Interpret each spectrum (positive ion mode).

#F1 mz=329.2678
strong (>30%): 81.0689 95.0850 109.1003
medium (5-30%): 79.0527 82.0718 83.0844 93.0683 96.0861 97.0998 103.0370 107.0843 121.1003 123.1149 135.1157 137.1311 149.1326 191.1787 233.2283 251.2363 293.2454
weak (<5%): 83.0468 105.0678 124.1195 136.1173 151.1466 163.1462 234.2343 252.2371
Tentatively Avocadene 1-acetate, C=CCCCCCCCCCCCC(O)CC(O)COC(C)=O or a related isomer (C19H36O4, [M+H]+). Likely class: Fatty Acyls. Estimated probability 0.67. Retention time: 318 s.
Structure candidates for C19H36O4 [M+H]+, most likely first: 0.67 Avocadene 1-acetate, C=CCCCCCCCCCCCC(O)CC(O)COC(C)=O | 0.07 [(3R,5R)-1,3-dihydroxyheptadec-16-en-5-yl] acetate, C=CCCCCCCCCCCC(CC(O)CCO)OC(C)=O | 0.05 3,5-dihydroxyheptadec-16-enyl acetate, C=CCCCCCCCCCCC(O)CC(O)CCOC(C)=O | 0.04 1,5-dihydroxyheptadec-16-en-3-yl acetate, C=CCCCCCCCCCCC(O)CC(CCO)OC(C)=O | 0.17 something else

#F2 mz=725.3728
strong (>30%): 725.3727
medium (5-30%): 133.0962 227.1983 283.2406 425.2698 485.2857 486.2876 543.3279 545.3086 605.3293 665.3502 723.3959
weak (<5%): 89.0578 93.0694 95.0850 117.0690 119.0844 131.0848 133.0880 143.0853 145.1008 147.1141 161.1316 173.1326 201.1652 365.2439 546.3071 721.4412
Best ion formula, uncertain: C37H57O14+. Estimated probability 0.55. Retention time: 321 s.

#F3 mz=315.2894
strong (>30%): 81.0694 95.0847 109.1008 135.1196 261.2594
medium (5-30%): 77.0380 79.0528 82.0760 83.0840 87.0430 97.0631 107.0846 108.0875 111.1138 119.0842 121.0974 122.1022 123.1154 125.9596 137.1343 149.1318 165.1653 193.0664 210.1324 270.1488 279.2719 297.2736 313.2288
Likely formula C19H38O3 ([M+H]+, ion C19H39O3+). A better scan would help confirm this. Estimated probability 0.88. Retention time: 325 s.

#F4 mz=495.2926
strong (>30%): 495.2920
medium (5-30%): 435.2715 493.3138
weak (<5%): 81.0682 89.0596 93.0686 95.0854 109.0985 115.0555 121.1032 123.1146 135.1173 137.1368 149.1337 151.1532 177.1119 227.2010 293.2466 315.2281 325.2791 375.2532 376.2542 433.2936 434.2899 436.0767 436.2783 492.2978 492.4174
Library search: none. No confident formula. By mass alone: 95.0854 C7H11+, 93.0686 C7H9+, 89.0596 C4H9O2+. Retention time: 334 s.

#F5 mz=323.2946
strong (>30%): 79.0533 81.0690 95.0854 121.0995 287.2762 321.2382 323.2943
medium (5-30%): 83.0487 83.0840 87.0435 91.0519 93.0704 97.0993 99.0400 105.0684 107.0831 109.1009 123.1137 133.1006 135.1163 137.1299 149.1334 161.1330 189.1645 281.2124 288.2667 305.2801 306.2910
Composition C21H39O2+; not identified further. A better scan would help confirm this. Retention time: 335 s.

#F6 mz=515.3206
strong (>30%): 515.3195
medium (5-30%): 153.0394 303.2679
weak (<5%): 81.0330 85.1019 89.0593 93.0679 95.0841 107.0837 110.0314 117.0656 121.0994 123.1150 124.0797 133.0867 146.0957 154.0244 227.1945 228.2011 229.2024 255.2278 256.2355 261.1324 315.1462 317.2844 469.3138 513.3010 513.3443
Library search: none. No confident formula. By mass alone: 95.0841 C7H11+, 89.0593 C4H9O2+, 81.0330 C5H5O+. Possible markers: 89.0593 (polyethylene glycol unit). Retention time: 338 s.

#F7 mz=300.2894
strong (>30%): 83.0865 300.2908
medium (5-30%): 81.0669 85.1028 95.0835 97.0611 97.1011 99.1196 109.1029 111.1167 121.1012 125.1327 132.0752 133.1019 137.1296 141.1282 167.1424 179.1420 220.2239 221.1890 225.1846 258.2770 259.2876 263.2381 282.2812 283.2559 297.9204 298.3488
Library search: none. No confident formula. Neutral losses: C2H2O to 258.2770. By mass alone: 111.1167 C8H15+, 97.1011 C7H13+. Retention time: 341 s.

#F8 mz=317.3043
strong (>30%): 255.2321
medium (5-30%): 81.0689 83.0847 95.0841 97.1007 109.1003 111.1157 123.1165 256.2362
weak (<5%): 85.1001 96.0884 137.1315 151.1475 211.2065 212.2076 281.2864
Likely formula C19H40O3 ([M+H]+, ion C19H41O3+). Retention time: 356 s.

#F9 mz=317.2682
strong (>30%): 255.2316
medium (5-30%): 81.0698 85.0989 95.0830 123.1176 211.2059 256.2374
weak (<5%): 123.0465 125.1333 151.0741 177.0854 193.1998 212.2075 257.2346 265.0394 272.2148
Tentatively 2-(2-hydroxyethoxy)ethyl tetradecanoate, CCCCCCCCCCCCCC(=O)OCCOCCO or a related isomer (C18H36O4, [M+H]+). A better scan would help confirm this. Estimated probability 0.64. Retention time: 358 s.
Structure candidates for C18H36O4 [M+H]+, most likely first: 0.64 2-(2-hydroxyethoxy)ethyl tetradecanoate, CCCCCCCCCCCCCC(=O)OCCOCCO | 0.36 something else

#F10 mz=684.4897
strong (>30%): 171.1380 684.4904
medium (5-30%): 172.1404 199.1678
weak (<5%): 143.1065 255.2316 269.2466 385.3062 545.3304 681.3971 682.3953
Best ion formula, uncertain: C34H70NO12+. This ion alone may not settle the call. Retention time: 359 s.

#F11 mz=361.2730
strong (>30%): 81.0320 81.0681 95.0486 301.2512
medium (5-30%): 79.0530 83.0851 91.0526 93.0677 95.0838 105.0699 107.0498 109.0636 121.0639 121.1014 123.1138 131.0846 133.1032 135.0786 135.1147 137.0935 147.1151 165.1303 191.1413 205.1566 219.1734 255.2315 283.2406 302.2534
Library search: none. No confident formula. Neutral losses: C2H4O2 to 301.2512. By mass alone: 131.0846 C10H11+, 95.0486 C6H7O+, 79.0530 C6H7+. Retention time: 361 s.

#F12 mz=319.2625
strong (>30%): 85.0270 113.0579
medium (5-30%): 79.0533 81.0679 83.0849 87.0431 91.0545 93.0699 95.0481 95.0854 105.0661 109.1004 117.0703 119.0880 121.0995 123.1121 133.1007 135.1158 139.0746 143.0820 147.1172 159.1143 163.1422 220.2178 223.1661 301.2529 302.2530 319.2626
Composition C21H35O2+; not identified further. Estimated probability 1.00. Retention time: 365 s.

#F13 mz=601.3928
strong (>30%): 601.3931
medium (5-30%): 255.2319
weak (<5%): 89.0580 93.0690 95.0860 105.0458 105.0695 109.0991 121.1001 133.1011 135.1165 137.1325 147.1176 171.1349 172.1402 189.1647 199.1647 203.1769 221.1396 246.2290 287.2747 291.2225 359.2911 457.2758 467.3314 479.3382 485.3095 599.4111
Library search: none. No confident formula. By mass alone: 135.1165 C10H15+, 133.1011 C10H13+, 121.1001 C9H13+. Retention time: 366 s.

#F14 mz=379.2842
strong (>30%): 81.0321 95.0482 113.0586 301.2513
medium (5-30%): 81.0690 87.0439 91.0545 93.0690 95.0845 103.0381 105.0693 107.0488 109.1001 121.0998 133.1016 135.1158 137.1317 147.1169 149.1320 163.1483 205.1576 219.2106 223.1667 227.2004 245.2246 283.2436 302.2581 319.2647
Tentatively Persenone A, CCCCCC=CCC=CCCCCCC=CC(=O)CC(O)COC(C)=O or a related isomer (C23H38O4, [M+H]+). Estimated probability 0.51. Retention time: 367 s.
Structure candidates for C23H38O4 [M+H]+, most likely first: 0.51 Persenone A, CCCCCC=CCC=CCCCCCC=CC(=O)CC(O)COC(C)=O | 0.49 something else

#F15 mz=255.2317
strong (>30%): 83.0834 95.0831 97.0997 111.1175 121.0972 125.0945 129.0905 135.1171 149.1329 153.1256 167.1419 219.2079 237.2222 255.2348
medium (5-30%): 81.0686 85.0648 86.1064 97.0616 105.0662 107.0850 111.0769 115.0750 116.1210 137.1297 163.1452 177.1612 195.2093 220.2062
Composition C16H31O2+; not identified further. Retention time: 368 s.

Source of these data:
Sample origin: Homo sapiens
Instrument: maXis
Study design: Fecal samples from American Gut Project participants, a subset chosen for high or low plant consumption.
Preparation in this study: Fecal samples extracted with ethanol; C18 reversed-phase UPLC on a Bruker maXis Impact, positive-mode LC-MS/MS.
This injection: extract: ethanol; method: C18 RP-UPLC, Bruker maXis Impact, positive mode; material: feces
Title: AGP high/low plant consumption subset
